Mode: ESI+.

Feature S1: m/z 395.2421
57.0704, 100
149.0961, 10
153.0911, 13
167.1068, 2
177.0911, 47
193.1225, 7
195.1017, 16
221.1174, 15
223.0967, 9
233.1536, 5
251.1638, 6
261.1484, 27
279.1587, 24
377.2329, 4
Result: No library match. Ranked ion formulas (unconfirmed): C22H35O6+ (91% of fragment height). Under C22H35O6+: assigned ions: 377.2329 C22H33O5+, 279.1587 C16H23O4+, 261.1484 C16H21O3+, 251.1638 C15H23O3+, 233.1536 C15H21O2+, 223.0967 C12H15O4+, 221.1174 C13H17O3+, 195.1017 C11H15O3+, 193.1225 C12H17O2+, 177.0911 C11H13O2+, 153.0911 C9H13O2+, 149.0961 C10H13O+, 57.0704 C4H9+. Observed at 265 s.

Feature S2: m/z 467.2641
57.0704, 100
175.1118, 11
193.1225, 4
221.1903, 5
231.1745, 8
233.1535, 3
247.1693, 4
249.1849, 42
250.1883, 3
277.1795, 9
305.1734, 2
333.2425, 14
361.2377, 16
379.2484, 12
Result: Ion formula probably C25H39O8+. A better scan would help confirm this. Estimated probability 0.69. Observed at 265 s.
Peaks: m/z 57.0704 C4H9+ | m/z 175.1118 C12H15O+ | m/z 221.1903 C15H25O+ | m/z 231.1745 C16H23O+ | m/z 247.1693 C16H23O2+ | m/z 249.1849 C16H25O2+ | m/z 277.1795 C17H25O3+ loss of C8H14O5 | m/z 333.2425 C21H33O3+ loss of C4H6O5 | m/z 361.2377 C22H33O4+ loss of C3H6O4 | m/z 379.2484 C22H35O5+ loss of C3H4O3

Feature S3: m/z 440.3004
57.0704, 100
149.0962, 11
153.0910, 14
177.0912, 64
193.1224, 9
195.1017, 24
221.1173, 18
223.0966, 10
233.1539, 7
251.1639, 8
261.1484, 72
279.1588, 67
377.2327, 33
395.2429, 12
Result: C24H42NO6+; most likely C24H38O6 as [M+NH4]+. No structure assigned. Estimated probability 0.89. Observed at 266 s.
Peaks: m/z 57.0704 C4H9+ | m/z 149.0962 C10H13O+ | m/z 153.0910 C9H13O2+ | m/z 177.0912 C11H13O2+ | m/z 193.1224 C12H17O2+ | m/z 195.1017 C11H15O3+ | m/z 221.1173 C13H17O3+ | m/z 223.0966 C12H15O4+ | m/z 233.1539 C15H21O2+ | m/z 251.1639 C15H23O3+ loss of C9H19NO3 | m/z 279.1588 C16H23O4+ loss of C8H19NO2 | m/z 377.2327 C22H33O5+ loss of C2H9NO | m/z 395.2429 C22H35O6+ loss of C2H7N

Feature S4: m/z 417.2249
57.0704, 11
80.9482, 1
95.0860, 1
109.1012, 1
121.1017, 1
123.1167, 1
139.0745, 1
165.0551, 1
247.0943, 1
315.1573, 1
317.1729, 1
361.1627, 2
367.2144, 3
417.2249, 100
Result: Ion formula probably C22H34NaO6+. Estimated probability 0.57. Observed at 266 s.
Peaks: m/z 57.0704 C4H9+ | m/z 95.0860 C7H11+ | m/z 109.1012 C8H13+ | m/z 121.1017 C9H13+ | m/z 123.1167 C9H15+ | m/z 139.0745 C8H11O2+ | m/z 165.0551 C9H9O3+ | m/z 247.0943 C12H16NaO4+ loss of C10H18O2 | m/z 315.1573 C17H24NaO4+ loss of C5H10O2 | m/z 317.1729 C17H26NaO4+ loss of C5H8O2 | m/z 361.1627 C18H26NaO6+ loss of C4H8 | m/z 417.2249 C22H34NaO6+ precursor

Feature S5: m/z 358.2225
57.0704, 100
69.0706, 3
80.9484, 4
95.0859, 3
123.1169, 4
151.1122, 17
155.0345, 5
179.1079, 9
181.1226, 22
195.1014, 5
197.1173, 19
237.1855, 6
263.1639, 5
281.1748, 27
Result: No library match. Ranked ion formulas (unconfirmed): C18H32NO6+ (80% of fragment height). Under C18H32NO6+: main product ions: 281.1748 C16H25O4+, 263.1639 C16H23O3+, 237.1855 C15H25O2+, 197.1173 C11H17O3+, 195.1014 C11H15O3+, 181.1226 C11H17O2+, 155.0345 C7H7O4+, 151.1122 C10H15O+, 57.0704 C4H9+. Observed at 267 s.

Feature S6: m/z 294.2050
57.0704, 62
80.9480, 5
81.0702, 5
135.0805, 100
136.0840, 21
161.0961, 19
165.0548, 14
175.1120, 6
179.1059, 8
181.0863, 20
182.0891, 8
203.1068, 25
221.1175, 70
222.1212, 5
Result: C17H28NO3+; most likely C17H24O3 as [M+NH4]+. No structure assigned. Estimated probability 0.87. Observed at 267 s.
Peaks: m/z 57.0704 C4H9+ | m/z 81.0702 C6H9+ | m/z 135.0805 C9H11O+ loss of C8H17NO2 | m/z 161.0961 C11H13O+ loss of C6H15NO2 | m/z 165.0548 C9H9O3+ loss of C8H19N | m/z 175.1120 C12H15O+ loss of C5H13NO2 | m/z 179.1059 C11H15O2+ loss of C6H13NO | m/z 181.0863 C10H13O3+ loss of C7H15N | m/z 221.1175 C13H17O3+ loss of C4H11N

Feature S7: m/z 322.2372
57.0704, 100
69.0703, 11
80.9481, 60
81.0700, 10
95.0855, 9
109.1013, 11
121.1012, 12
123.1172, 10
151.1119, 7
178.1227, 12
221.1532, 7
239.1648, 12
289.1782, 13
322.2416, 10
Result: Ion formula probably C19H32NO3+. Estimated probability 0.83. Observed at 268 s.
Peaks: m/z 57.0704 C4H9+ | m/z 69.0703 C5H9+ | m/z 81.0700 C6H9+ | m/z 95.0855 C7H11+ | m/z 109.1013 C8H13+ | m/z 121.1012 C9H13+ | m/z 123.1172 C9H15+ loss of C10H17NO3 | m/z 151.1119 C10H15O+ loss of C9H17NO2 | m/z 178.1227 C11H16NO+ loss of C8H16O2 | m/z 221.1532 C14H21O2+ loss of C5H11NO | m/z 239.1648 C14H23O3+ loss of C5H9N | m/z 322.2416 C19H32NO3+ precursor

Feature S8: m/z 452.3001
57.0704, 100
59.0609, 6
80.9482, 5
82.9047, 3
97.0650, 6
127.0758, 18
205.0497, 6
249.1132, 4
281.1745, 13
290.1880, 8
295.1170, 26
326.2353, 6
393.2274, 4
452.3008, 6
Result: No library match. Ranked ion formulas (unconfirmed): C25H42NO6+ (73% of fragment height). Under C25H42NO6+: fragment formulas: 295.1170 C15H19O6+, 281.1745 C16H25O4+, 249.1132 C14H17O4+, 205.0497 C11H9O4+, 127.0758 C7H11O2+, 97.0650 C6H9O+, 57.0704 C4H9+. Observed at 268 s.

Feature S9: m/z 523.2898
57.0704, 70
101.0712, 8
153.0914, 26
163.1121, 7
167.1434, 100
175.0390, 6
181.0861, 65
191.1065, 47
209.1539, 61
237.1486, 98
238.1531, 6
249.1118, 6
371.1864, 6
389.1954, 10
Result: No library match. No formula scored well. By mass alone: 167.1434 C11H19O+, 163.1121 C11H15O+, 101.0712 C4H9N2O+, 57.0704 C4H9+. Observed at 268 s.

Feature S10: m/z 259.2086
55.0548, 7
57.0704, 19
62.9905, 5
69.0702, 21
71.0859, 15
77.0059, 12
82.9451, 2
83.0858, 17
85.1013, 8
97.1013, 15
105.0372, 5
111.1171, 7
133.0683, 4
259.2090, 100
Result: Ion formula probably C15H31OS+. Estimated probability 0.59. Observed at 268 s.
Peaks: m/z 55.0548 C4H7+ | m/z 57.0704 C4H9+ | m/z 62.9905 CH3OS+ loss of C14H28 | m/z 69.0702 C5H9+ loss of C10H22OS | m/z 71.0859 C5H11+ loss of C10H20OS | m/z 77.0059 C2H5OS+ loss of C13H26 | m/z 83.0858 C6H11+ loss of C9H20OS | m/z 85.1013 C6H13+ loss of C9H18OS | m/z 97.1013 C7H13+ loss of C8H18OS | m/z 105.0372 C4H9OS+ loss of C11H22 | m/z 111.1171 C8H15+ loss of C7H16OS | m/z 133.0683 C6H13OS+ loss of C9H18 | m/z 259.2090 C15H31OS+ precursor
Ranked candidates for C15H30OS [M+H]+: 1-sulfinylpentadecane, CCCCCCCCCCCCCCC=S=O (0.10) | other (0.90)

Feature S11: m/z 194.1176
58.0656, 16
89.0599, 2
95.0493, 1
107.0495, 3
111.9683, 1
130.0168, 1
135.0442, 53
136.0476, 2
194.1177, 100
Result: C11H16NO2+; most likely C11H16NO2 as [M]+. No structure assigned. Estimated probability 0.88. Observed at 269 s.
Peaks: m/z 58.0656 C3H8N+ loss of C8H8O2 | m/z 107.0495 C7H7O+ loss of C4H9NO | m/z 135.0442 C8H7O2+ loss of C3H9N | m/z 194.1177 C11H16NO2+ precursor
Ranked candidates for C11H16NO2 [M]+: (4-carboxyphenyl)methyl-trimethylazanium, C[N+](C)(C)Cc1ccc(C(=O)O)cc1 (0.57) | (3-carboxyphenyl)methyl-trimethylazanium, C[N+](C)(C)Cc1cccc(C(=O)O)c1 (0.06) | other (0.37)

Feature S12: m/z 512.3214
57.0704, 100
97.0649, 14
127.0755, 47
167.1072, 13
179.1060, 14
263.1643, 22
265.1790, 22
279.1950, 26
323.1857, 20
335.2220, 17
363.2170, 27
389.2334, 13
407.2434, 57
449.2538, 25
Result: C27H46NO8+; most likely C27H42O8 as [M+NH4]+. No structure assigned. Estimated probability 0.90. Observed at 269 s.
Peaks: m/z 57.0704 C4H9+ | m/z 97.0649 C6H9O+ | m/z 127.0755 C7H11O2+ | m/z 167.1072 C10H15O2+ | m/z 179.1060 C11H15O2+ | m/z 263.1643 C16H23O3+ | m/z 265.1790 C16H25O3+ | m/z 279.1950 C17H27O3+ | m/z 323.1857 C18H27O5+ loss of C9H19NO3 | m/z 335.2220 C20H31O4+ loss of C7H15NO4 | m/z 363.2170 C21H31O5+ loss of C6H15NO3 | m/z 407.2434 C23H35O6+ loss of C4H11NO2 | m/z 449.2538 C25H37O7+ loss of C2H9NO

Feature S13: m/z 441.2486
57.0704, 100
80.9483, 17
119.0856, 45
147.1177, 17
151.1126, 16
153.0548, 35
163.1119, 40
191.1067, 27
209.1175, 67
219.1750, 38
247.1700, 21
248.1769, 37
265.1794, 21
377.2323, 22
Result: Ion formula probably C23H37O8+. Estimated probability 0.53. Observed at 269 s.
Peaks: m/z 57.0704 C4H9+ | m/z 119.0856 C9H11+ | m/z 147.1177 C11H15+ | m/z 151.1126 C10H15O+ | m/z 153.0548 C8H9O3+ | m/z 163.1119 C11H15O+ | m/z 191.1067 C12H15O2+ | m/z 209.1175 C12H17O3+ | m/z 219.1750 C15H23O+ | m/z 247.1700 C16H23O2+ loss of C7H14O6 | m/z 248.1769 C16H24O2+• | m/z 265.1794 C16H25O3+ loss of C7H12O5 | m/z 377.2323 C22H33O5+ loss of CH2O2 + H2O

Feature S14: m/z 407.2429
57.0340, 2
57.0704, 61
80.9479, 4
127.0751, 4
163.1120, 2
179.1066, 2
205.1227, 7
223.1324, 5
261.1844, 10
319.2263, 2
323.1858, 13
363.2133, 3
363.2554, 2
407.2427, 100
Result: C23H35O6+; most likely C23H34O6 as [M+H]+. No structure assigned. Estimated probability 0.87. Observed at 270 s.
Peaks: m/z 57.0704 C4H9+ | m/z 127.0751 C7H11O2+ | m/z 205.1227 C13H17O2+ | m/z 223.1324 C13H19O3+ loss of C10H16O3 | m/z 261.1844 C17H25O2+ loss of C6H10O4 | m/z 323.1858 C18H27O5+ loss of C5H8O | m/z 407.2427 C23H35O6+ precursor

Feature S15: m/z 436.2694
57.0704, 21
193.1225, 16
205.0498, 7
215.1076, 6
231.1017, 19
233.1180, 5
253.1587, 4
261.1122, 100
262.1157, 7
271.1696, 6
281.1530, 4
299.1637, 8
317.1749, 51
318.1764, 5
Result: Ion formula probably C24H38NO6+. Estimated probability 0.77. Observed at 271 s.
Peaks: m/z 57.0704 C4H9+ | m/z 193.1225 C12H17O2+ | m/z 205.0498 C11H9O4+ | m/z 215.1076 C14H15O2+ | m/z 231.1017 C14H15O3+ | m/z 233.1180 C14H17O3+ | m/z 261.1122 C15H17O4+ loss of C9H21NO2 | m/z 271.1696 C18H23O2+ loss of C6H15NO4 | m/z 317.1749 C19H25O4+ loss of C5H13NO2

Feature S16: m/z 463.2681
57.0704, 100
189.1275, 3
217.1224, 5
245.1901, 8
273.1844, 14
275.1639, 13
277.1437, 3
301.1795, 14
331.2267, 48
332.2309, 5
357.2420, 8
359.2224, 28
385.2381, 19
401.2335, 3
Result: Ion formula probably C26H39O7+. This ion alone may not settle the call. Estimated probability 0.50. Observed at 272 s.
Peaks: m/z 57.0704 C4H9+ | m/z 217.1224 C14H17O2+ | m/z 245.1901 C17H25O+ | m/z 273.1844 C18H25O2+ loss of C8H14O5 | m/z 275.1639 C17H23O3+ loss of C9H16O4 | m/z 301.1795 C19H25O3+ loss of C7H14O4 | m/z 331.2267 C21H31O3+ loss of C5H8O4 | m/z 357.2420 C23H33O3+ loss of C3H6O4 | m/z 359.2224 C22H31O4+ loss of C4H8O3 | m/z 385.2381 C24H33O4+ loss of C2H6O3

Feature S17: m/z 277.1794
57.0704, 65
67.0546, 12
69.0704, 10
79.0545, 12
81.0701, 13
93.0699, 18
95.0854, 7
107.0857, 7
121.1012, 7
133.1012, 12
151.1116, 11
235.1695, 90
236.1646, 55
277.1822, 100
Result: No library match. No formula scored well. Losses from the precursor: C2H2O to 235.1695. By mass alone: 133.1012 C10H13+, 121.1012 C9H13+, 107.0857 C8H11+, 95.0854 C7H11+, 93.0699 C7H9+, 81.0701 C6H9+, 79.0545 C6H7+, 69.0704 C5H9+, 67.0546 C5H7+, 57.0704 C4H9+. Observed at 273 s.

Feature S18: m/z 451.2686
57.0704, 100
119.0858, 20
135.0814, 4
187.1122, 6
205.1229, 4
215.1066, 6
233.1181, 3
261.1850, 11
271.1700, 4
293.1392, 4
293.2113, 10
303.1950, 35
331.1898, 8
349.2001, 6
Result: Ion formula probably C25H39O7+. Estimated probability 0.84. Observed at 273 s.
Peaks: m/z 57.0704 C4H9+ | m/z 119.0858 C9H11+ | m/z 187.1122 C13H15O+ | m/z 205.1229 C13H17O2+ | m/z 215.1066 C14H15O2+ | m/z 261.1850 C17H25O2+ loss of C8H14O5 | m/z 271.1700 C18H23O2+ loss of C7H16O5 | m/z 293.1392 C16H21O5+ loss of C9H18O2 | m/z 293.2113 C18H29O3+ loss of C7H10O4 | m/z 303.1950 C19H27O3+ loss of C6H12O4 | m/z 331.1898 C20H27O4+ loss of C5H12O3 | m/z 349.2001 C20H29O5+ loss of C5H10O2

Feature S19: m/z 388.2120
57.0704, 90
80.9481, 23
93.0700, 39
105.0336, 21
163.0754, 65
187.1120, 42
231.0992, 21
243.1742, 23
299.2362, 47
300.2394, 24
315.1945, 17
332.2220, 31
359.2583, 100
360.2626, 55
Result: Ion formula probably C22H30NO5+. Estimated probability 0.63. Observed at 274 s.
Peaks: m/z 57.0704 C4H9+ | m/z 93.0700 C7H9+ | m/z 105.0336 C7H5O+ | m/z 163.0754 C10H11O2+ | m/z 187.1120 C13H15O+ | m/z 243.1742 C17H23O+ loss of C5H7NO4 | m/z 315.1945 C20H27O3+ loss of C2H3NO2 | m/z 332.2220 C20H30NO3+ loss of C2O2

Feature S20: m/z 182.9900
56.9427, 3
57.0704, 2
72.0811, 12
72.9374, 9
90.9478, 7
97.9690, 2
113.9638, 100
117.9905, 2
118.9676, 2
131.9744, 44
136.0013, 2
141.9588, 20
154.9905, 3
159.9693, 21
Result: Reads as inorganic or metal-containing ion. Estimated probability 0.80. Observed at 274 s.

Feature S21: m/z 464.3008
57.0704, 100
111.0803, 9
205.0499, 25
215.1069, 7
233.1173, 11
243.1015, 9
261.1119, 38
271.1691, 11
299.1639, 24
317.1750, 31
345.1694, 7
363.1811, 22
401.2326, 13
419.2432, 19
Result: C26H42NO6+; most likely C26H38O6 as [M+NH4]+. No structure assigned. Estimated probability 0.86. Observed at 275 s.
Peaks: m/z 57.0704 C4H9+ | m/z 111.0803 C7H11O+ | m/z 205.0499 C11H9O4+ | m/z 215.1069 C14H15O2+ | m/z 233.1173 C14H17O3+ | m/z 243.1015 C15H15O3+ | m/z 261.1119 C15H17O4+ | m/z 271.1691 C18H23O2+ loss of C8H19NO4 | m/z 317.1750 C19H25O4+ loss of C7H17NO2 | m/z 363.1811 C20H27O6+ loss of C6H15N | m/z 401.2326 C24H33O5+ loss of C2H9NO | m/z 419.2432 C24H35O6+ loss of C2H7N

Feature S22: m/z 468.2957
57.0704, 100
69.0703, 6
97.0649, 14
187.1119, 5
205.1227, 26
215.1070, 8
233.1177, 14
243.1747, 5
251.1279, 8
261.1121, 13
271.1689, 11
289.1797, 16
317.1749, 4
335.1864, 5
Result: C25H42NO7+; most likely C25H38O7 as [M+NH4]+. No structure assigned. Estimated probability 0.85. Observed at 276 s.
Peaks: m/z 57.0704 C4H9+ | m/z 69.0703 C5H9+ | m/z 97.0649 C6H9O+ | m/z 187.1119 C13H15O+ | m/z 205.1227 C13H17O2+ | m/z 215.1070 C14H15O2+ | m/z 233.1177 C14H17O3+ | m/z 243.1747 C17H23O+ | m/z 251.1279 C14H19O4+ | m/z 289.1797 C18H25O3+ loss of C7H17NO4 | m/z 335.1864 C19H27O5+ loss of C6H15NO2

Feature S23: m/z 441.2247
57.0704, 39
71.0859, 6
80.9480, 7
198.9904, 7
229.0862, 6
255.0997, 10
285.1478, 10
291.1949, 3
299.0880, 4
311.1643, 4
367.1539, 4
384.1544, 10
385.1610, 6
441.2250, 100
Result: Ion formula probably C24H34NaO6+. Estimated probability 0.65. Observed at 277 s.
Peaks: m/z 57.0704 C4H9+ | m/z 71.0859 C5H11+ | m/z 229.0862 C14H13O3+ | m/z 255.0997 C14H16NaO3+ loss of C10H18O3 | m/z 299.0880 C15H16NaO5+ loss of C9H18O | m/z 311.1643 C20H23O3+ loss of C4H11NaO3 | m/z 367.1539 C20H24NaO5+ loss of C4H10O | m/z 384.1544 C20H25NaO6+• | m/z 385.1610 C20H26NaO6+ loss of C4H8 | m/z 441.2250 C24H34NaO6+ precursor

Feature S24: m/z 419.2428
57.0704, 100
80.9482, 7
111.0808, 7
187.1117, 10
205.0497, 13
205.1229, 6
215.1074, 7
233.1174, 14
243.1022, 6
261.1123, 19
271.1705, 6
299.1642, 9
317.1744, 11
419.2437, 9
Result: C24H35O6+; most likely C24H34O6 as [M+H]+. No structure assigned. Estimated probability 0.71. Observed at 277 s.
Peaks: m/z 57.0704 C4H9+ | m/z 111.0808 C7H11O+ | m/z 187.1117 C13H15O+ | m/z 205.0497 C11H9O4+ | m/z 205.1229 C13H17O2+ | m/z 215.1074 C14H15O2+ | m/z 233.1174 C14H17O3+ loss of C10H18O3 | m/z 243.1022 C15H15O3+ loss of C9H20O3 | m/z 261.1123 C15H17O4+ loss of C9H18O2 | m/z 271.1705 C18H23O2+ loss of C6H12O4 | m/z 299.1642 C19H23O3+ loss of C5H12O3 | m/z 317.1744 C19H25O4+ loss of C5H10O2 | m/z 419.2437 C24H35O6+ precursor

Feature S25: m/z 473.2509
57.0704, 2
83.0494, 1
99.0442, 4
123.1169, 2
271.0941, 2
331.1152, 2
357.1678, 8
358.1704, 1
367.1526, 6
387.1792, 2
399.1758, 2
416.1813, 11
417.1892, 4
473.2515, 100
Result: Ion formula probably C25H38NaO7+. Estimated probability 0.56. Observed at 277 s.
Peaks: m/z 57.0704 C4H9+ | m/z 83.0494 C5H7O+ | m/z 99.0442 C5H7O2+ | m/z 123.1169 C9H15+ | m/z 271.0941 C14H16NaO4+ | m/z 331.1152 C16H20NaO6+ loss of C9H18O | m/z 357.1678 C19H26NaO5+ loss of C6H12O2 | m/z 416.1813 C21H29NaO7+• | m/z 417.1892 C21H30NaO7+ loss of C4H8 | m/z 473.2515 C25H38NaO7+ precursor

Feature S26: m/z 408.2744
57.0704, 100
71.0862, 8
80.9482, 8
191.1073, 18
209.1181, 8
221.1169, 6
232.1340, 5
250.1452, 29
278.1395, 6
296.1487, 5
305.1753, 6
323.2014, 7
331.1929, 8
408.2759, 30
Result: Ion formula probably C23H38NO5+. Estimated probability 0.84. Observed at 278 s.
Peaks: m/z 57.0704 C4H9+ | m/z 71.0862 C5H11+ | m/z 191.1073 C12H15O2+ | m/z 209.1181 C12H17O3+ loss of C11H21NO2 | m/z 221.1169 C13H17O3+ loss of C10H21NO2 | m/z 232.1340 C14H18NO2+ loss of C9H20O3 | m/z 250.1452 C14H20NO3+ loss of C9H18O2 | m/z 278.1395 C15H20NO4+ loss of C8H18O | m/z 296.1487 C15H22NO5+ loss of C8H16 | m/z 305.1753 C18H25O4+ loss of C5H13NO | m/z 323.2014 C22H27O2+ loss of CH11NO3 | m/z 408.2759 C23H38NO5+ precursor
Ranked candidates: CC1=C(O)C(C)(CCCCCC(C)CCCCc2ccc(O)cc2)OOC1=O as [M+NH4]+ (0.14) | CC(C)(C)NCCC(O)c1ccc(OC(=O)C(C)(C)C)c(OC(=O)C(C)(C)C)c1 as [M+H]+ (0.06) | other (0.80)

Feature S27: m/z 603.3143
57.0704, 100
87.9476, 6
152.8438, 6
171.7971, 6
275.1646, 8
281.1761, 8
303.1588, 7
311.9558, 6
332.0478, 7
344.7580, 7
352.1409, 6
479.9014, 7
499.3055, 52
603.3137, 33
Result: C31H48NaO10+; most likely C31H48O10 as [M+Na]+. No structure assigned. Estimated probability 0.76. Observed at 279 s.
Peaks: m/z 57.0704 C4H9+ | m/z 275.1646 C17H23O3+ | m/z 281.1761 C16H25O4+ | m/z 303.1588 C18H23O4+ | m/z 603.3137 C31H48NaO10+ precursor

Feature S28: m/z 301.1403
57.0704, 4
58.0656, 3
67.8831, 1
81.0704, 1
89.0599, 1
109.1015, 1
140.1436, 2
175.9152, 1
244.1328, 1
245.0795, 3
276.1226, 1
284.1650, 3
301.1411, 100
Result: Ion formula probably C16H22NaO4+. A better scan would help confirm this. Observed at 280 s.

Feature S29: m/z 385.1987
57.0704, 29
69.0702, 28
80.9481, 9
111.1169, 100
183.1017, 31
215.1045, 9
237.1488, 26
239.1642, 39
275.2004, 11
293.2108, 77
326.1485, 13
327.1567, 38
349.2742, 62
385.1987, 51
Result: C21H30NaO5+; most likely C21H30O5 as [M+Na]+. No structure assigned. Estimated probability 0.82. Observed at 280 s.
Peaks: m/z 57.0704 C4H9+ | m/z 69.0702 C5H9+ | m/z 111.1169 C8H15+ | m/z 183.1017 C10H15O3+ | m/z 215.1045 C12H16NaO2+ loss of C9H14O3 | m/z 237.1488 C14H21O3+ loss of C7H9NaO2 | m/z 239.1642 C14H23O3+ loss of C7H7NaO2 | m/z 275.2004 C18H27O2+ loss of C3H3NaO3 | m/z 293.2108 C18H29O3+ loss of C3HNaO2 | m/z 326.1485 C18H23NaO4+• | m/z 327.1567 C18H24NaO4+ loss of C3H6O | m/z 385.1987 C21H30NaO5+ precursor

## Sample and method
Source given for the study: environmental samples
Mass spectrometer: Q Exactive
Preparation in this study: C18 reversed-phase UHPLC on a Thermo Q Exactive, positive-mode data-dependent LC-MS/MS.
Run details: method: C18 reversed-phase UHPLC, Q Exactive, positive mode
Study: EMP 500 Metabolomics
MassIVE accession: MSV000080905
